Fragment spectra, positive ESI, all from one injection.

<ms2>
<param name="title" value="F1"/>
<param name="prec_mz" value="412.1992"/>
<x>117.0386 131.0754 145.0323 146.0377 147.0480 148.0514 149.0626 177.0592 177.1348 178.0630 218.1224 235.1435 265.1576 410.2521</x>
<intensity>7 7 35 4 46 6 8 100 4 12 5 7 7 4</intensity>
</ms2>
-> Tentative composition C23H27N2O5+. The selected precursor is its M+1 isotope peak. It comes off at 257 s.

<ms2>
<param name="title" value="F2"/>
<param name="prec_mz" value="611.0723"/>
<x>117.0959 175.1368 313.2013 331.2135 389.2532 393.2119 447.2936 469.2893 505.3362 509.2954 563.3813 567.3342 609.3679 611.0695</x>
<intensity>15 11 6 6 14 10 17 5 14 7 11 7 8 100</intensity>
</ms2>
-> No confident match or formula. It comes off at 532 s.

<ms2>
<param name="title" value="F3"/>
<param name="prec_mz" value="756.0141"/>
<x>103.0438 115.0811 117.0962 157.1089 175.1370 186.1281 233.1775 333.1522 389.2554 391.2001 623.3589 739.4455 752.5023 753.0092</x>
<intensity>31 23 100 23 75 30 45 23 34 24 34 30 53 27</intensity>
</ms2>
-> Fragments with one fitting formula: 157.1089 C6H13N4O+. It comes off at 500 s.

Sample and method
Organism: Mus musculus
Instrument: impact
Study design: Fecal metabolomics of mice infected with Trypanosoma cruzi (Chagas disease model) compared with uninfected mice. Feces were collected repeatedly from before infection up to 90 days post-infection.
Infection phase: post
Method: LC-MS C18 positive ESI, maXis Impact
Health: healthy
Treatment: uninfected control
Time: day 14 post-infection
Extract: 50% methanol
Latitude and longitude as deposited: 32.84 N, 117.26 W
Material: feces
Repository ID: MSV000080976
